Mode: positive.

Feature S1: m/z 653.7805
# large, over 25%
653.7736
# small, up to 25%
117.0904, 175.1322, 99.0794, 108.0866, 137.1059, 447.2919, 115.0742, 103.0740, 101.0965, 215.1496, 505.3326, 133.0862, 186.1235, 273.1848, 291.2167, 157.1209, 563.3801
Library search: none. Formula: undetermined. By mass alone: 133.0862 C6H13O3+, 101.0965 C6H13O+. Possible markers: 133.0862 (polyethylene glycol unit). Eluted at 8.8 min.

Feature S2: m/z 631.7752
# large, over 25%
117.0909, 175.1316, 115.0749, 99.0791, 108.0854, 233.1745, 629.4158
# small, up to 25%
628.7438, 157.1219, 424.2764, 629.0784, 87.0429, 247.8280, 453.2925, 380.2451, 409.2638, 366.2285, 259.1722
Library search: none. Formula: undetermined. By mass alone: 157.1219 C9H17O2+, 117.0909 C6H13O2+. Eluted at 8.8 min.

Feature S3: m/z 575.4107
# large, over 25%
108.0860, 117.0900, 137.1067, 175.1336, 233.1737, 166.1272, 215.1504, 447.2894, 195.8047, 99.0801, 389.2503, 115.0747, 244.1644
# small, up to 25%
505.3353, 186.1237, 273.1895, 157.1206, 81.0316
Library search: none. Formula: undetermined. By mass alone: 137.1067 C8H13N2+, 99.0801 C6H11O+. Eluted at 8.8 min.

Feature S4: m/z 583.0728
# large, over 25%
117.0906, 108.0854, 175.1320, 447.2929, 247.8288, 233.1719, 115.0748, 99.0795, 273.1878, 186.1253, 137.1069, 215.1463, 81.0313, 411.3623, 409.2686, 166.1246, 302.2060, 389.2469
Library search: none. Formula: undetermined. By mass alone: 137.1069 C8H13N2+, 117.0906 C6H13O2+. Eluted at 8.8 min.

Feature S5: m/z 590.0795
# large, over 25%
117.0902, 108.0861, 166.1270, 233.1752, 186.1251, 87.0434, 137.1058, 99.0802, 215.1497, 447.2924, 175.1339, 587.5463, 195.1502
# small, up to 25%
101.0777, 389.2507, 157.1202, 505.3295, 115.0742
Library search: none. Formula: undetermined. By mass alone: 99.0802 C6H11O+, 87.0434 C4H7O2+. Eluted at 8.8 min.

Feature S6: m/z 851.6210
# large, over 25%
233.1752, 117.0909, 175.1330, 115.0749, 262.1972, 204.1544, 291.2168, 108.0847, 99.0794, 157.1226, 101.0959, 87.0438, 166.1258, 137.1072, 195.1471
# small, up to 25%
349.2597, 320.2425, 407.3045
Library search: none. Formula: undetermined. By mass alone: 157.1226 C9H17O2+, 137.1072 C8H13N2+, 117.0909 C6H13O2+, 101.0959 C6H13O+, 87.0438 C4H7O2+. Eluted at 8.8 min.

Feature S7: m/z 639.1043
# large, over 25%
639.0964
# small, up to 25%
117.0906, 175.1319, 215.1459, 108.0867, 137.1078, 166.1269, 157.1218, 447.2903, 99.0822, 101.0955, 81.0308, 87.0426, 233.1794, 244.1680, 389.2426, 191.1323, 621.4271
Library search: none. Formula: undetermined. By mass alone: 137.1078 C8H13N2+, 117.0906 C6H13O2+. Eluted at 8.8 min.

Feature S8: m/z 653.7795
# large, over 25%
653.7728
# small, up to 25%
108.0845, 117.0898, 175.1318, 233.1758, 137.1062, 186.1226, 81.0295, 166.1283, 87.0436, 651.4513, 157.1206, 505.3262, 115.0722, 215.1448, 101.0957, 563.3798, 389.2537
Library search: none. Formula: undetermined. By mass alone: 101.0957 C6H13O+, 87.0436 C4H7O2+. Eluted at 8.8 min.

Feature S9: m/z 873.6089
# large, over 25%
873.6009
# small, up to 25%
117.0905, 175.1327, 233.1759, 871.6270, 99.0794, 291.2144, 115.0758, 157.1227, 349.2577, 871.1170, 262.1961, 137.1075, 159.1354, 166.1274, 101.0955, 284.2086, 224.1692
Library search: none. Formula: undetermined. By mass alone: 157.1227 C9H17O2+, 137.1075 C8H13N2+, 115.0758 C6H11O2+. Eluted at 8.8 min.

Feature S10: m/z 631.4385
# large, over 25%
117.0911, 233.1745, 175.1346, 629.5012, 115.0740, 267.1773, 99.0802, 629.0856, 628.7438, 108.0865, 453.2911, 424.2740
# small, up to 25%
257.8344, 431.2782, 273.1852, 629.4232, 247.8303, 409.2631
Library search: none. Formula: undetermined. By mass alone: 117.0911 C6H13O2+, 99.0802 C6H11O+. Eluted at 8.8 min.

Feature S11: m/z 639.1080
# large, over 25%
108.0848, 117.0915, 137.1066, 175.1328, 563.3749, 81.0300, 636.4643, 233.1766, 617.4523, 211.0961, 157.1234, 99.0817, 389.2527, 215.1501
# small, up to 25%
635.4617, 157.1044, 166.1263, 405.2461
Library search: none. Formula: undetermined. By mass alone: 137.1066 C8H13N2+, 117.0915 C6H13O2+. Eluted at 8.8 min.

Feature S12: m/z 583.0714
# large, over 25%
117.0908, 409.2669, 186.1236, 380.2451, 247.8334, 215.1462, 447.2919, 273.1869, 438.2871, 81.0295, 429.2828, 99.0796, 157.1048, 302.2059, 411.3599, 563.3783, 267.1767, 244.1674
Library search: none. Formula: undetermined. By mass alone: 117.0908 C6H13O2+. Eluted at 8.8 min.

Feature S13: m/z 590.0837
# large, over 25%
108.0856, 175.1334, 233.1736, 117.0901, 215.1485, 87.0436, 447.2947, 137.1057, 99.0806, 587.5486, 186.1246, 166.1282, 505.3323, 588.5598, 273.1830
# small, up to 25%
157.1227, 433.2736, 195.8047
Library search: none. Formula: undetermined. By mass alone: 157.1227 C9H17O2+, 99.0806 C6H11O+, 87.0436 C4H7O2+. Eluted at 8.8 min.

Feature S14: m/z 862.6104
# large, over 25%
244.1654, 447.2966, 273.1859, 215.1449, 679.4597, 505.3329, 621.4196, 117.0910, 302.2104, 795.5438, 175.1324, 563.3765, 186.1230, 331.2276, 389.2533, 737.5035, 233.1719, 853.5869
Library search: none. Formula: undetermined. By mass alone: 117.0910 C6H13O2+. Eluted at 8.8 min.

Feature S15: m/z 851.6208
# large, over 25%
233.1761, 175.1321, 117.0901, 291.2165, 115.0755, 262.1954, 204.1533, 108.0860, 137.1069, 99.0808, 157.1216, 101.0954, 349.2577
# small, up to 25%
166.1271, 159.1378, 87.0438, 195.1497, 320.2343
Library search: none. Formula: undetermined. By mass alone: 159.1378 C9H19O2+, 137.1069 C8H13N2+, 115.0755 C6H11O2+, 99.0808 C6H11O+, 87.0438 C4H7O2+. Eluted at 8.8 min.
